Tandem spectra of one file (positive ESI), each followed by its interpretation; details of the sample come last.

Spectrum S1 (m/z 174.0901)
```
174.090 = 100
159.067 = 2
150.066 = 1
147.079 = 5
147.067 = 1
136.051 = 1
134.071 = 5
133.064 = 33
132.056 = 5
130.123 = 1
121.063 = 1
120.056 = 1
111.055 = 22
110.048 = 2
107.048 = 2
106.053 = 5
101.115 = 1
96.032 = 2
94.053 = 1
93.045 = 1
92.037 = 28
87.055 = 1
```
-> Losses from the precursor: HCN to 147.079. Fragments with one fitting formula: 159.067 C8H7N4+, 134.071 C7H8N3+, 132.056 C7H6N3+. Eluted at 11.5 min.

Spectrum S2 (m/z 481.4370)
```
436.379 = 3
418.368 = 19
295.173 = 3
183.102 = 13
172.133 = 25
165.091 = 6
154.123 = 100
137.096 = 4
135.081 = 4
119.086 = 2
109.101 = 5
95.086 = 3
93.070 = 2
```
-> Fragment formulas: 172.133 C9H18NO2+, 154.123 C9H16NO+. Ion formula probably C29H57N2O3+. Eluted at 11.6 min.

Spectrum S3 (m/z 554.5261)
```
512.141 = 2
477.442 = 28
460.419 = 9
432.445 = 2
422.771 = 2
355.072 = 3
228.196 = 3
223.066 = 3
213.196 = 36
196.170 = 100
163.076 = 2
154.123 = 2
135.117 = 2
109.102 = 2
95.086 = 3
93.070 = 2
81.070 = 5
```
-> Formula candidates: C33H68N3O3+ 0.16. Eluted at 11.8 min.

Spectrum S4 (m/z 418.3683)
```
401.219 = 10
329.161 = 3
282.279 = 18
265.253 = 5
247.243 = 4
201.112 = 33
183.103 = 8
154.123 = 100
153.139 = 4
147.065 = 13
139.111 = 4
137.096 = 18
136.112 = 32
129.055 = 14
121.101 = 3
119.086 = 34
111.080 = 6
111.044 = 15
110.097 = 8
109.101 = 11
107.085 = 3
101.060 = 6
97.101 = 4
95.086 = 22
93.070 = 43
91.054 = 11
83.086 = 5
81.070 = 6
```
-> Fragments: 154.123 C9H16NO+, 136.112 C9H14N+, 119.086 C9H11+, 93.070 C7H9+. Ion formula probably C27H48NO2+. Eluted at 11.8 min.

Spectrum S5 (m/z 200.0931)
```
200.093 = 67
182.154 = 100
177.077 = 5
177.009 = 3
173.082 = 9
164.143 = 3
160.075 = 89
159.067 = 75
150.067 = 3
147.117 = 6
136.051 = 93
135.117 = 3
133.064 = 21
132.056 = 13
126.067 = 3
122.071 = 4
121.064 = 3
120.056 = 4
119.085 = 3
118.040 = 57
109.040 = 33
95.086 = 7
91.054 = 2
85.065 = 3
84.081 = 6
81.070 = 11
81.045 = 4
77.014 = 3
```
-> Fragments: 173.082 C9H9N4+, 159.067 C8H7N4+, 132.056 C7H6N3+, 118.040 C6H4N3+. Composition C10H10N5+; not identified further. Eluted at 11.9 min.

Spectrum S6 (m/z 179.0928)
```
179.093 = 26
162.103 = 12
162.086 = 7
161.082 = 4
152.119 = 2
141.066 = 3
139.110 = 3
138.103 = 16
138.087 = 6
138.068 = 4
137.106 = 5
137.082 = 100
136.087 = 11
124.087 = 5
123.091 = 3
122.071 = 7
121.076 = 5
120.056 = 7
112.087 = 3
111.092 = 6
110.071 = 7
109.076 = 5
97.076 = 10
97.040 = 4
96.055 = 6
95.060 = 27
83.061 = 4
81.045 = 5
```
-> Losses from the precursor: C2H2O to 137.082, HNCO to 136.087. Main product ions: 137.082 C6H9N4+, 136.087 C7H10N3+, 122.071 C6H8N3+, 110.071 C5H8N3+, 97.076 C5H9N2+, 95.060 C5H7N2+. C8H11N4O+; most likely C8H10N4O as [M+H]+. No structure assigned. Eluted at 11.9 min.

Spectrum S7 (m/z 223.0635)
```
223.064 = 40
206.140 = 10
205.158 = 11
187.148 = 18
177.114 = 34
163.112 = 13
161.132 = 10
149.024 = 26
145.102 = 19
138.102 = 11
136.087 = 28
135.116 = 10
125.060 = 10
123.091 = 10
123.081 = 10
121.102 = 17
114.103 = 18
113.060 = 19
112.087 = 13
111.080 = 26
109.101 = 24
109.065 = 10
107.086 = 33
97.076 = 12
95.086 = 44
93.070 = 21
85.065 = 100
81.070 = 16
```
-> Fragments with one fitting formula: 136.087 C7H10N3+, 113.060 C6H9O2+, 111.080 C7H11O+, 107.086 C8H11+, 95.086 C7H11+, 93.070 C7H9+, 85.065 C5H9O+, 81.070 C6H9+. Eluted at 11.6 min.

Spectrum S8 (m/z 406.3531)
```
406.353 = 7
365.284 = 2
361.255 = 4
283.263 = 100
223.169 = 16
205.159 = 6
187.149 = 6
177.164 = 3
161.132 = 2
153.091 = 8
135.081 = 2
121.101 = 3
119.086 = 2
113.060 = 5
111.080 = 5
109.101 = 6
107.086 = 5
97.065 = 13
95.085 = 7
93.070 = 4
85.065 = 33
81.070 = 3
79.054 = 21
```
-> Ion formula probably C22H48NO5+. This scan alone may not settle the call. Much of the strong signal is not assigned to this ion. Eluted at 11.6 min.

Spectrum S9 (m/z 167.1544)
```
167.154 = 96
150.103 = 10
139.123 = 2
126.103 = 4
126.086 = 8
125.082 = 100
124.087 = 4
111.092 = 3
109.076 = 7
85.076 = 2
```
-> Fragments with one fitting formula: 109.076 C6H9N2+. Eluted at 11.6 min.

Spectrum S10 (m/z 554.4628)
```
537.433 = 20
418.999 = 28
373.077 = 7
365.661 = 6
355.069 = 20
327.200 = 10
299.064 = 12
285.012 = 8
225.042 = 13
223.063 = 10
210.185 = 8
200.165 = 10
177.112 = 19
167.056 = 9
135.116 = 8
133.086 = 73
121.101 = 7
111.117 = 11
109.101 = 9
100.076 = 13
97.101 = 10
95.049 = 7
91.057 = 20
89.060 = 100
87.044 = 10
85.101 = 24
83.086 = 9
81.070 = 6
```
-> Peaks explained: 200.165 C11H22NO2+, 111.117 C8H15+, 109.101 C8H13+, 97.101 C7H13+, 87.044 C4H7O2+, 85.101 C6H13+. [M+NH4]+ of C29H60O8; a weak lead is CCCCCCCCCCCCCCCOCCOCCOCCOCCOCCOCCOCCO or something close to it. Eluted at 11.7 min.
Candidates for C29H60O8 [M+NH4]+, with the chance of each: CCCCCCCCCCCCCCCOCCOCCOCCOCCOCCOCCOCCO: 42%; not listed: 58%

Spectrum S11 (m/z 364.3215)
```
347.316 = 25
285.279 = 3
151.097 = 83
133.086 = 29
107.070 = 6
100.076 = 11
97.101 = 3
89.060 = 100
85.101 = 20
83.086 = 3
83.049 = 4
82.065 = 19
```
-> Composition C23H42NO2+; not identified further. This scan alone may not settle the call. Eluted at 11.4 min.

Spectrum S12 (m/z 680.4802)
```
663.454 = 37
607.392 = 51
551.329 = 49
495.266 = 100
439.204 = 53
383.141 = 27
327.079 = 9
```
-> Losses from the precursor: NH3 to 663.454. [M+NH4]+ of C42H63O4P, probably Tris(2,4-di-tert-butylphenyl)phosphate, CC(C)(C)c1ccc(OP(=O)(Oc2ccc(C(C)(C)C)cc2C(C)(C)C)Oc2ccc(C(C)(C)C)cc2C(C)(C)C)c(C(C)(C)C)c1. Class: Organic phosphoric acids and derivatives. Eluted at 11.6 min.
Candidates for C42H63O4P [M+NH4]+, with the chance of each: Tris(2,4-di-tert-butylphenyl)phosphate, CC(C)(C)c1ccc(OP(=O)(Oc2ccc(C(C)(C)C)cc2C(C)(C)C)Oc2ccc(C(C)(C)C)cc2C(C)(C)C)c(C(C)(C)C)c1: 84%; not listed: 16%

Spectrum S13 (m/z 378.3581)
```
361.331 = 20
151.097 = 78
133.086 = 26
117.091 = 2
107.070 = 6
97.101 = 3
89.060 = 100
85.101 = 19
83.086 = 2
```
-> Losses from the precursor: NH3 to 361.331. Fragment formulas: 361.331 C21H45O4+, 151.097 C6H15O4+. [M+NH4]+ of C21H44O4; a weak lead is 2-[2-(2-pentadecoxyethoxy)ethoxy]ethanol, CCCCCCCCCCCCCCCOCCOCCOCCO or something close to it. Eluted at 11.7 min.
Candidates for C21H44O4 [M+NH4]+, with the chance of each: 2-[2-(2-pentadecoxyethoxy)ethoxy]ethanol, CCCCCCCCCCCCCCCOCCOCCOCCO: 66%; not listed: 34%

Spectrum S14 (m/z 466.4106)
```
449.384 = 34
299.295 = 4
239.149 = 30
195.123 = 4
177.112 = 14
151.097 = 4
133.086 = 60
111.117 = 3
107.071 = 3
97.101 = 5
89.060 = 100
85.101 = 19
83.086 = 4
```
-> Losses from the precursor: NH3 to 449.384. Assigned ions: 449.384 C25H53O6+, 239.149 C10H23O6+, 85.101 C6H13+. [M+NH4]+ of C25H52O6; a weak lead is CCCCCCCCCCCCCCCOCCOCCOCCOCCOCCO or something close to it. Eluted at 11.7 min.
Candidates for C25H52O6 [M+NH4]+, with the chance of each: CCCCCCCCCCCCCCCOCCOCCOCCOCCOCCO: 54%; not listed: 46%

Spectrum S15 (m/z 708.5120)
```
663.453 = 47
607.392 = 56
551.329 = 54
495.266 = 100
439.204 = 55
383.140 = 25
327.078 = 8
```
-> Likely siloxane background ion. This scan alone may not settle the call. Eluted at 11.7 min.

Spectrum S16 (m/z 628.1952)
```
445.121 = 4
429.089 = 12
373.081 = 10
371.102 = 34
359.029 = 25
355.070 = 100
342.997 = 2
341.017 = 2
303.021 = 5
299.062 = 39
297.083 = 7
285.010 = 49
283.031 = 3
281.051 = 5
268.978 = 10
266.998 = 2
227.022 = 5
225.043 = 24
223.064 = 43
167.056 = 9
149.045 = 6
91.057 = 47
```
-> Likely siloxane background ion. Eluted at 11.6 min.

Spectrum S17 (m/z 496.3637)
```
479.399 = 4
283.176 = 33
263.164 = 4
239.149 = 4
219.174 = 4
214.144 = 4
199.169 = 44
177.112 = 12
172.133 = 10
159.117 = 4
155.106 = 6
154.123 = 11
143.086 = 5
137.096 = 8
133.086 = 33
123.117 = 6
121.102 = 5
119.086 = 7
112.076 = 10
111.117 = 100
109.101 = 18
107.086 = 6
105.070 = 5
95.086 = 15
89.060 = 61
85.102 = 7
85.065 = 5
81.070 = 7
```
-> Ion formula probably C28H50NO6+. This spectrum alone may not be enough to confirm it. Eluted at 11.6 min.

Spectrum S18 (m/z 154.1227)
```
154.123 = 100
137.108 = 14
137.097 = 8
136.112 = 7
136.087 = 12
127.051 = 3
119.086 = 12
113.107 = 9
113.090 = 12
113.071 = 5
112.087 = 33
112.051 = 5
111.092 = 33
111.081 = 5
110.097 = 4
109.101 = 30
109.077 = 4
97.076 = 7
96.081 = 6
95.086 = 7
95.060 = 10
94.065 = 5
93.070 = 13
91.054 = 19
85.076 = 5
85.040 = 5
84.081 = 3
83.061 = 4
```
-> Losses from the precursor: NH3 to 137.097, H2O to 136.112, H2O + NH3 to 119.086, CH3NO to 109.101. Fragment formulas: 109.101 C8H13+, 91.054 C7H7+. Composition C9H16NO+; not identified further. Eluted at 11.5 min.

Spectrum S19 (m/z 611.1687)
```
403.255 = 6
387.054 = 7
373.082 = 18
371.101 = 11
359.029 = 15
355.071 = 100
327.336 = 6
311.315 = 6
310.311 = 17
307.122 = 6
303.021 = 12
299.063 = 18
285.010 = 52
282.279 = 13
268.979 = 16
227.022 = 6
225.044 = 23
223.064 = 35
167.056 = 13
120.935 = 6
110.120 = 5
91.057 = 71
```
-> Likely siloxane background ion. Eluted at 11.6 min.

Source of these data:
Source given for the study: environmental samples
Mass spectrometer: Q Exactive
Study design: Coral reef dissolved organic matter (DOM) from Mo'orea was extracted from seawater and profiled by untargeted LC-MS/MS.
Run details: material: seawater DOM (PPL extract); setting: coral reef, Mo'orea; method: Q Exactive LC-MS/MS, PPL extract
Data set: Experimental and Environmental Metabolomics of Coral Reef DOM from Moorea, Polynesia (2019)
